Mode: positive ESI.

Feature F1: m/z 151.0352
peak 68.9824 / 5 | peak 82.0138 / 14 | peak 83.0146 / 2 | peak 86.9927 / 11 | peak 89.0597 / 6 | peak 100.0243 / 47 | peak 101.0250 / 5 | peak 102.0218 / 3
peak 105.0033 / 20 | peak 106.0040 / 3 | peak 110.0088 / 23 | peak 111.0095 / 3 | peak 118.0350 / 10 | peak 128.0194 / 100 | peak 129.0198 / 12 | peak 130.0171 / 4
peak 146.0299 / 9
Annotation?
Probably not a sample metabolite as such: magnesium adduct ion, MgC5H7N2O2+. Estimated probability 0.79. RT = 0.1 min

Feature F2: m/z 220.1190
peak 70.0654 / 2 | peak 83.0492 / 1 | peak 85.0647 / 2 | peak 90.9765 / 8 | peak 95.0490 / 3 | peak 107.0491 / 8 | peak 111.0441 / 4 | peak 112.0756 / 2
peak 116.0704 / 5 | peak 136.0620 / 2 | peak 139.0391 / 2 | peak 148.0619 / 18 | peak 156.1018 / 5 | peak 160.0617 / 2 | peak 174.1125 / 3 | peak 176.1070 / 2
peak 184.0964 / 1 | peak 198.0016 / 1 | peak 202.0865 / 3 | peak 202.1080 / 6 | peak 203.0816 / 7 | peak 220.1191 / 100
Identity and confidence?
Tentatively Zeatin, CC(=CCNc1nc[nH]c2ncnc1-2)CO (C10H13N5O, [M+H]+). Class: Imidazopyrimidines. Estimated probability 0.52. RT = 0.5 min.
Ranked candidates for C10H13N5O [M+H]+: Zeatin, CC(=CCNc1nc[nH]c2ncnc1-2)CO, p=52%; other, p=48%
Peaks: 220.1191 = C10H14N5O+ (precursor); 202.1080 = C10H12N5+ loss of H2O; 160.0617 = C7H6N5+ loss of C3H8O; 148.0619 = C6H6N5+ loss of C4H8O; 136.0620 = C5H6N5+ loss of C5H8O; 112.0756 = C6H10NO+; 107.0491 = C7H7O+; 95.0490 = C6H7O+; 85.0647 = C5H9O+; 83.0492 = C5H7O+; 70.0654 = C4H8N+

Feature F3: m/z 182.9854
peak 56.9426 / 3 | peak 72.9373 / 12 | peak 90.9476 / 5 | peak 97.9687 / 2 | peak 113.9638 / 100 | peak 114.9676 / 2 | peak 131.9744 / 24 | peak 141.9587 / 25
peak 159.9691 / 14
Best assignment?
Likely inorganic or metal-containing ion. Estimated probability 0.80. RT = 0.1 min

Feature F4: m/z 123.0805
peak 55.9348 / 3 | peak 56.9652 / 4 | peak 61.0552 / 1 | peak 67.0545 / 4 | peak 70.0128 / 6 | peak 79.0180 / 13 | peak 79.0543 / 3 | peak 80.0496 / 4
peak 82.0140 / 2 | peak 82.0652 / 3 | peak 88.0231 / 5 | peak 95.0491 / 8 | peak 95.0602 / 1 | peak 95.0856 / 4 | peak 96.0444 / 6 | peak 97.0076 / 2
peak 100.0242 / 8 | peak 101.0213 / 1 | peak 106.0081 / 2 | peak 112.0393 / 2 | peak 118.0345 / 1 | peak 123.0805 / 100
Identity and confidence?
C8H11O+; most likely C8H10O as [M+H]+. No structure assigned. RT = 0.6 min

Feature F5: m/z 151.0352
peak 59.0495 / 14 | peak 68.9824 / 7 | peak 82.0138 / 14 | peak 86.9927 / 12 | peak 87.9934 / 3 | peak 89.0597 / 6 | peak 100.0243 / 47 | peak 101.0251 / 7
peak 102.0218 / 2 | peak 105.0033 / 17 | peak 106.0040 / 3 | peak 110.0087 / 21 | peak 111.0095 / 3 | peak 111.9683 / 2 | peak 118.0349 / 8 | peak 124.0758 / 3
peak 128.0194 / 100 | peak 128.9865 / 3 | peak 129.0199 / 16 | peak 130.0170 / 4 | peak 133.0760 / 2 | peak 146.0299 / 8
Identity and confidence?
Probably not a sample metabolite as such: magnesium adduct ion, MgC5H7N2O2+. Estimated probability 0.79. RT = 0.5 min

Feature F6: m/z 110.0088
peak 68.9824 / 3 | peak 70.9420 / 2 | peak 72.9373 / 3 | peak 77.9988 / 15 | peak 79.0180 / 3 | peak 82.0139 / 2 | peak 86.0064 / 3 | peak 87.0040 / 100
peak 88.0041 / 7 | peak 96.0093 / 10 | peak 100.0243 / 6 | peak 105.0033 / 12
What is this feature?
Probably not a sample metabolite as such: magnesium adduct ion, MgC3H4NO2+. Estimated probability 0.94. RT = 0.6 min

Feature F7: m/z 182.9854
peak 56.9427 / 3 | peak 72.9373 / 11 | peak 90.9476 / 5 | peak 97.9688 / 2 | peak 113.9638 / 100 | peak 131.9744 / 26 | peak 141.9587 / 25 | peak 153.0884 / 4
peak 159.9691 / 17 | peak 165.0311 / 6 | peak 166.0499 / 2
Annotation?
Likely inorganic or metal-containing ion. Estimated probability 0.80. RT = 0.5 min

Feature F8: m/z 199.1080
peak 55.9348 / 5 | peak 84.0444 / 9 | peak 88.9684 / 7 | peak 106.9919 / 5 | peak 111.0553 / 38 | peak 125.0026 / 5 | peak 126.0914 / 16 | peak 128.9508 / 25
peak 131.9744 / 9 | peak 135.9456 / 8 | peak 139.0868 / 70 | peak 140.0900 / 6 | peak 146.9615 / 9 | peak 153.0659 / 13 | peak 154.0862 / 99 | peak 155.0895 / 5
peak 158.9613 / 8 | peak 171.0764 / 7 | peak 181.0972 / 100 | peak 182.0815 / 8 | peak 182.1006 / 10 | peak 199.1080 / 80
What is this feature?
Best ion formula, uncertain: C9H15N2O3+. A better scan would help confirm this. Estimated probability 0.84. RT = 0.6 min.
Peaks: 199.1080 = C9H15N2O3+ (precursor); 182.0815 = C9H12NO3+ loss of NH3; 181.0972 = C9H13N2O2+ loss of H2O; 171.0764 = C7H11N2O3+ loss of C2H4; 154.0862 = C8H12NO2+ loss of CH3NO; 153.0659 = C7H9N2O2+ loss of C2H6O; 139.0868 = C7H11N2O+ loss of C2H4O2; 126.0914 = C7H12NO+ loss of C2H3NO2; 111.0553 = C5H7N2O+ loss of C4H8O2; 84.0444 = C4H6NO+

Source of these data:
Organism: Homo sapiens
MS platform: Q Exactive
Preparation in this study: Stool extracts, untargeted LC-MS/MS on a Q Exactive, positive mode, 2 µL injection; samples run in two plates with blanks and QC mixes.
Material: stool
Method: positive mode, Q Exactive
Clinical group: schizophrenia
Title: Schizophrenia and aging study
